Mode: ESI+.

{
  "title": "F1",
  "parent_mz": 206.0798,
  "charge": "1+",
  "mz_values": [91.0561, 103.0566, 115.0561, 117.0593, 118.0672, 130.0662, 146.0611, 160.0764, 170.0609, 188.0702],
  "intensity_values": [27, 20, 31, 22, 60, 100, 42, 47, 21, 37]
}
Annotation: [M+H]+ of C11H11NO3, probably Indolelactic acid, O=C(O)C(O)Cc1c[nH]c2ccccc12. Class: Indoles and derivatives. (p = 0.86). Eluted at 4.1 min.
Assigned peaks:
  130.0662 C9H8N+ indolylmethyl (quinolinium)
  146.0611 C9H8NO+
  160.0764 C10H10NO+
  170.0609 C11H8NO+
Candidates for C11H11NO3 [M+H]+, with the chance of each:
  Indolelactic acid, O=C(O)C(O)Cc1c[nH]c2ccccc12 (0.86)
  not listed (0.14)

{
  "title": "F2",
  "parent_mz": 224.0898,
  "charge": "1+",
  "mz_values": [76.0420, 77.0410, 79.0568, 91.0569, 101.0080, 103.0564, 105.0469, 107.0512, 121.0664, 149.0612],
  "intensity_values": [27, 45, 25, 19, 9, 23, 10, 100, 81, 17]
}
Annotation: Ion formula C11H14NO4+; adduct and structure open. Much of the strong signal is not assigned to this ion. Eluted at 4.0 min.

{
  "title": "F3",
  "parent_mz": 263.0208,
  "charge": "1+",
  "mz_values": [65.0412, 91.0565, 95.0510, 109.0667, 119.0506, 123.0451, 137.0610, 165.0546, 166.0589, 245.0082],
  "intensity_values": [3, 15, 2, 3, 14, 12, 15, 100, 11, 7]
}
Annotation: Ion C9H11O7S+, likely [M+H]+ of C9H10O7S; structure open. (p = 0.76). Eluted at 2.9 min.
Assigned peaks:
  119.0506 C8H7O+
  123.0451 C7H7O2+
  137.0610 C8H9O2+
  165.0546 C9H9O3+

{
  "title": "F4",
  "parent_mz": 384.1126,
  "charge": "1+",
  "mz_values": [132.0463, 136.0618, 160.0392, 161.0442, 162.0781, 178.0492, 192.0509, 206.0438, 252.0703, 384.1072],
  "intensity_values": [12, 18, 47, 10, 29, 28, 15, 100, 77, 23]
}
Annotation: [M+H]+ of C14H17N5O8; best candidate, uncertain: S-N6-succinyladenosine, O=C(O)CC(Nc1ncnc2c1ncn2C1OC(CO)C(O)C1O)C(=O)O. Class: Purine nucleosides. (p = 0.66). Eluted at 2.9 min.
Assigned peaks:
  192.0509 C6H10NO6+
Candidates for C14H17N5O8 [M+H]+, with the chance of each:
  S-N6-succinyladenosine, O=C(O)CC(Nc1ncnc2c1ncn2C1OC(CO)C(O)C1O)C(=O)O (0.66)
  not listed (0.34)

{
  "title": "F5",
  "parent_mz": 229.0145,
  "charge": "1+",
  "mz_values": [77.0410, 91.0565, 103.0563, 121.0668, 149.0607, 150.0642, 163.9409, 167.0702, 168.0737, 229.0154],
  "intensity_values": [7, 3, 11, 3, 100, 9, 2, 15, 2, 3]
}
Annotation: Neutral losses: SO3 to 149.0607. Formula candidates: C9H9O5S+ 0.20. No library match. Eluted at 3.9 min.

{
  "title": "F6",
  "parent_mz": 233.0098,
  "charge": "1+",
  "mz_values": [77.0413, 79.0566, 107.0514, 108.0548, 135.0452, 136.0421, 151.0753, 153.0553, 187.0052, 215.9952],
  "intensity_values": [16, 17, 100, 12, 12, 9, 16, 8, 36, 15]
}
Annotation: Ion formula C8H9O6S+; adduct and structure open. Much of the strong signal is not assigned to this ion. Eluted at 2.9 min.

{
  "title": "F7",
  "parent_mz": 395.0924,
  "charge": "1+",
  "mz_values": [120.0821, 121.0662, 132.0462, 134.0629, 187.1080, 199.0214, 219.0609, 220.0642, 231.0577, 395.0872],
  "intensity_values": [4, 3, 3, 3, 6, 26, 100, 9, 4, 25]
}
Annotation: Ion formula C16H20NaO10+; adduct and structure open. Another ion of the same compound would help confirm this. Eluted at 3.4 min.

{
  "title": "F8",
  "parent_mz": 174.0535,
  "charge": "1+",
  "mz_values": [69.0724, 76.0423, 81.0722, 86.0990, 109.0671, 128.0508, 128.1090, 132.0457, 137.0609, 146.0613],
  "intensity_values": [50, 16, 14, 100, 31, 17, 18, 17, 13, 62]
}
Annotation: Ion C10H8NO2+, likely [M+H]+ of C10H7NO2; structure open. Much of the strong signal is not assigned to this ion. Eluted at 4.0 min.

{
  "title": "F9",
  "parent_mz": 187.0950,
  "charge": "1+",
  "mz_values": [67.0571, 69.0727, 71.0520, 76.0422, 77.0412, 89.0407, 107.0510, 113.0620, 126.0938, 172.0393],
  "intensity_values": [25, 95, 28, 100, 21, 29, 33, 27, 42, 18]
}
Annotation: Ion formula probably C9H15O4+. Much of the strong signal is not assigned to this ion. Eluted at 3.2 min.

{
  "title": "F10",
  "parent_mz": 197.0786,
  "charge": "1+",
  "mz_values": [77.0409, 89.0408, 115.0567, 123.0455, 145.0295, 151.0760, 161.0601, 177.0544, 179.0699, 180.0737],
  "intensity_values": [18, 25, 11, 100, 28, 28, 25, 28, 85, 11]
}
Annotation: Ion C10H13O4+, likely [M+H]+ of C10H12O4; structure open. This scan alone may not settle the call. (p = 0.92). Eluted at 3.5 min.
Assigned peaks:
  123.0455 C7H7O2+
  145.0295 C9H5O2+
  151.0760 C9H11O2+
  161.0601 C10H9O2+

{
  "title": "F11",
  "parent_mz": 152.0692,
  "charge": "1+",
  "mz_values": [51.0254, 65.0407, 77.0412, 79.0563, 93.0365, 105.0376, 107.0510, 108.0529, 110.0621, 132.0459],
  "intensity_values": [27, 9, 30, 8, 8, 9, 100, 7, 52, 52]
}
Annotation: Ion formula probably C8H10NO2+. The call may need more than this one scan. Much of the strong signal is not assigned to this ion. Eluted at 3.5 min.

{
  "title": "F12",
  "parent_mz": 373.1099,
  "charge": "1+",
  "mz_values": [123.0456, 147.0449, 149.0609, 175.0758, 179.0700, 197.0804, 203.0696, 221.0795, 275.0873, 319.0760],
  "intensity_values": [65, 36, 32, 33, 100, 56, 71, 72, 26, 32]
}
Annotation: Neutral losses: C6H8O6 to 197.0804. By mass alone: 123.0456 C7H7O2+. No confident formula. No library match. Eluted at 3.4 min.

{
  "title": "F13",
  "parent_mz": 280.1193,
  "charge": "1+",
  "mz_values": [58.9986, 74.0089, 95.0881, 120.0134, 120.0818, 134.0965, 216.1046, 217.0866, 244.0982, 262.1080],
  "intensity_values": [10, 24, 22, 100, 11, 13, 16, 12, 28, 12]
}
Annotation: By mass alone: 134.0965 C9H12N+, 120.0818 C8H10N+. No confident formula. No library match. Eluted at 4.1 min.

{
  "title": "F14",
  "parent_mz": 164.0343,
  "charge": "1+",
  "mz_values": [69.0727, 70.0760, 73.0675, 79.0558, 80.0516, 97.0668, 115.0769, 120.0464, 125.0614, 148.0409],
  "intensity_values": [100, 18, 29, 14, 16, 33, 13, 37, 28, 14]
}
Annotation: Ion formula probably C8H6NO3+. The call may need more than this one scan. Much of the strong signal is not assigned to this ion. Eluted at 3.7 min.

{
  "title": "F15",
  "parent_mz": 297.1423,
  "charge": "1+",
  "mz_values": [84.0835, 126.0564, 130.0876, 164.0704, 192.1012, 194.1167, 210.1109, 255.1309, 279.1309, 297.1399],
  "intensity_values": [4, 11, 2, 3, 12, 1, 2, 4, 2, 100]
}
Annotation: By mass alone: 130.0876 C6H12NO2+, 126.0564 C6H8NO2+. No confident formula. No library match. Eluted at 2.9 min.

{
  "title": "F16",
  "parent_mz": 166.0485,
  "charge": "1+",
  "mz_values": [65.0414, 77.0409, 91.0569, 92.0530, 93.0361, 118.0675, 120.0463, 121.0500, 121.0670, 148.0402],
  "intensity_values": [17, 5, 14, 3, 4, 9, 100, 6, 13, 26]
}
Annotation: Ion formula probably C8H8NO3+. The call may need more than this one scan. Eluted at 3.7 min.

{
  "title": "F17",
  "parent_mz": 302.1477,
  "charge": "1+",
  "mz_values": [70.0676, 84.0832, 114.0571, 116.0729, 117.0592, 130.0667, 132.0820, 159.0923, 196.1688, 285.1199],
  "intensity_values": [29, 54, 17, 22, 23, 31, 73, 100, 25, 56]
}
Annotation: By mass alone: 159.0923 C10H11N2+, 132.0820 C9H10N+, 130.0667 C9H8N+. Possible markers: 159.0923 (tryptophan immonium), 130.0667 (indole methylene). No confident formula. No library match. Eluted at 4.1 min.

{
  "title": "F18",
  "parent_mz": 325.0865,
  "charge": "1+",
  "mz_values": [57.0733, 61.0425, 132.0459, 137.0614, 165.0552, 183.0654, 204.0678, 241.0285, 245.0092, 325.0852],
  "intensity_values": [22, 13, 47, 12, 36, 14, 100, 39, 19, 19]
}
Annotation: By mass alone: 137.0614 C8H9O2+. No confident formula. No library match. Eluted at 3.1 min.

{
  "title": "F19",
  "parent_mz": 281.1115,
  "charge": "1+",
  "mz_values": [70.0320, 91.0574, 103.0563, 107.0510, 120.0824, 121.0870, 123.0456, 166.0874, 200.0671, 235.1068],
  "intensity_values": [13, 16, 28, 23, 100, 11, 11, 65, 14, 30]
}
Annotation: By mass alone: 123.0456 C7H7O2+, 120.0824 C8H10N+. Possible markers: 120.0824 (phenylalanine immonium). No confident formula. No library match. Eluted at 3.4 min.

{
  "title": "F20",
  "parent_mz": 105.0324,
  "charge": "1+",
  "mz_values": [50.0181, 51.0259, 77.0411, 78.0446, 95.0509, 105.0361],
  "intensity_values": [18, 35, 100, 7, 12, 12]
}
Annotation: Ion formula probably C7H5O+. The call may need more than this one scan. Eluted at 3.5 min.

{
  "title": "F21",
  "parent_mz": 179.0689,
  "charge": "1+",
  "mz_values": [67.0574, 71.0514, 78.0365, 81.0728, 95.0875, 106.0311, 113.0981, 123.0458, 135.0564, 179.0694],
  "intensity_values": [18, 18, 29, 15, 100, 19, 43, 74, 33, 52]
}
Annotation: By mass alone: 123.0458 C7H7O2+. No confident formula. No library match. Eluted at 3.4 min.

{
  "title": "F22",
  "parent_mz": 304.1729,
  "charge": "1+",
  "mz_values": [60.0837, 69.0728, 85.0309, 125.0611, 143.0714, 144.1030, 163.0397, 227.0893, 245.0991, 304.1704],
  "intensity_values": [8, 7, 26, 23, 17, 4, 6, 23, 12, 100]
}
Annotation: No confident formula. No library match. Eluted at 3.3 min.

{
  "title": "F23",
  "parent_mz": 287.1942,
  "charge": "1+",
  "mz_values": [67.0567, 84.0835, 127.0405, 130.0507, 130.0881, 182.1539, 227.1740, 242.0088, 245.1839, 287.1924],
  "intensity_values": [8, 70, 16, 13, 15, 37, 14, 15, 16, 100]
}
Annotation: No confident formula. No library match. Eluted at 3.5 min.

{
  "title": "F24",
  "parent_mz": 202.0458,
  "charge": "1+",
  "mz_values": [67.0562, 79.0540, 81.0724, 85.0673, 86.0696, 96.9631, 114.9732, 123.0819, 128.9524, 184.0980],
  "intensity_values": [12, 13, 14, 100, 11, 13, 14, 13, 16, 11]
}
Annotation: Ion formula C9H9NNaO3+; adduct and structure open. Another ion of the same compound would help confirm this. Much of the strong signal is not assigned to this ion. Eluted at 3.5 min.

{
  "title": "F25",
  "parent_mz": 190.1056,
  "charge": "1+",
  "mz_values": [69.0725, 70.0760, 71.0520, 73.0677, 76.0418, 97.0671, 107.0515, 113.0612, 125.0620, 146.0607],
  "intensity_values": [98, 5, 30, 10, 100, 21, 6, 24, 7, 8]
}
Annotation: Ion formula probably C8H16NO4+. The call may need more than this one scan. Much of the strong signal is not assigned to this ion. Eluted at 3.1 min.

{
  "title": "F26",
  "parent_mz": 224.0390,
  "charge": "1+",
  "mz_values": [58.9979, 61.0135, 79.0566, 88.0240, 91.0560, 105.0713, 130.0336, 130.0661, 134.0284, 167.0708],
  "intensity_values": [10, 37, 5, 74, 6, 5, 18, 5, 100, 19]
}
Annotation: Ion formula probably C7H14NO3S2+. The call may need more than this one scan. Much of the strong signal is not assigned to this ion. Eluted at 3.9 min.

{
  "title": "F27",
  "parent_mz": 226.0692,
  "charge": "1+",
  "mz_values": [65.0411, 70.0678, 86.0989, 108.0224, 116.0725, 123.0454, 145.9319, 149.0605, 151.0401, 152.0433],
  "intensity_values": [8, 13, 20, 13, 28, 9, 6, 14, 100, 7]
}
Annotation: Ion formula probably C10H12NO5+. The call may need more than this one scan. (p = 0.82). Eluted at 3.3 min.
Assigned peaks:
  123.0454 C7H7O2+
  149.0605 C9H9O2+
  151.0401 C8H7O3+

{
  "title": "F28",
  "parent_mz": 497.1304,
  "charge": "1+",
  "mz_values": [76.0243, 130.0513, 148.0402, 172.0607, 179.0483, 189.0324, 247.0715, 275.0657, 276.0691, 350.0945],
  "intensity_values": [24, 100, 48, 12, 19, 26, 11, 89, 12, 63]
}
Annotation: Ion C20H25N4O9S+, likely [M+H]+ of C20H24N4O9S; structure open. Class: Carboxylic acids and derivatives. (p = 0.77). Eluted at 4.2 min.
Assigned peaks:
  130.0513 C5H8NO3+
  148.0402 C8H6NO2+
  172.0607 C7H10NO4+
Candidates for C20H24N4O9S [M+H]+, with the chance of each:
  CC(=O)NC(CCC(=O)NC(CSC(=O)c1ccccc1NC=O)C(=O)NCC(=O)O)C(=O)O (in silico) (0.10)
  not listed (0.90)

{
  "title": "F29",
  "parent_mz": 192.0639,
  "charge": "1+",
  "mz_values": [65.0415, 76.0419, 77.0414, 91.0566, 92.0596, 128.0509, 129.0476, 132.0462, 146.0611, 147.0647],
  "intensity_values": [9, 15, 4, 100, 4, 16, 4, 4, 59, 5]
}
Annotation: Ion C10H10NO3+, likely [M+H]+ of C10H9NO3; structure open. Much of the strong signal is not assigned to this ion. Eluted at 4.0 min.

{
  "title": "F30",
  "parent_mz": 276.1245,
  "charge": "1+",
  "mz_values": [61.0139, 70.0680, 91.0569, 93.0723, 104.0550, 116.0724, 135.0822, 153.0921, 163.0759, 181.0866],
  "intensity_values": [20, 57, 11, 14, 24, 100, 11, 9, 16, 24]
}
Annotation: Ion formula C12H22NO4S+; adduct and structure open. This scan alone may not settle the call. (p = 0.93). Eluted at 4.0 min.
Assigned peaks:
  135.0822 C9H11O+
  153.0921 C9H13O2+
  163.0759 C10H11O2+
  181.0866 C10H13O3+

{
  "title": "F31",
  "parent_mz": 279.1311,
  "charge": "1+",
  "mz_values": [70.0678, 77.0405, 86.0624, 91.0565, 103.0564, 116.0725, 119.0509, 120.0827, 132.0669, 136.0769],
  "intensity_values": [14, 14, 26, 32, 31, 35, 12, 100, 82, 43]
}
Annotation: By mass alone: 136.0769 C8H10NO+, 132.0669 C5H10NO3+. Possible markers: 136.0769 (tyrosine immonium). No confident formula. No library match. Eluted at 3.0 min.

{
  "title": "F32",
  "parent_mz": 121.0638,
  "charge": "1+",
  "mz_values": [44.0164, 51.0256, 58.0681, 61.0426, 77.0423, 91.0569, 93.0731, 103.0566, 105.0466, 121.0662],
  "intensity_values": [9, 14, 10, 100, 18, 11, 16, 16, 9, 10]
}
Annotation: Ion formula probably C8H9O+. The call may need more than this one scan. Much of the strong signal is not assigned to this ion. Eluted at 3.9 min.

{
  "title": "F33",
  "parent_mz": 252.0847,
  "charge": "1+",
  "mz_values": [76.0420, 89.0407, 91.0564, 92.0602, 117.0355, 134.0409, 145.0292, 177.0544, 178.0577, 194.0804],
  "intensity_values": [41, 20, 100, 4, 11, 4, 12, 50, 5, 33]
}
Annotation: Ion formula probably C12H14NO5+. The call may need more than this one scan. Much of the strong signal is not assigned to this ion. Eluted at 4.0 min.

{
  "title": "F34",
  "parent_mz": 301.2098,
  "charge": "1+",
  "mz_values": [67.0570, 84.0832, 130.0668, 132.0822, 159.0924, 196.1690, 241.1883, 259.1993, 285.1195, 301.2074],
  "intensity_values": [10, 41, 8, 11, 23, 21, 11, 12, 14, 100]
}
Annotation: No confident formula. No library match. Eluted at 4.1 min.

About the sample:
Organism: Mus musculus
Acquired on: impact II
Sample metadata: method: reversed-phase C18, positive mode, Impact II QTOF
Data set: Analysis of dietary 13C6 isotope tracing through untargeted metabolomics - Reversephasepositive part
Keywords: Kidney
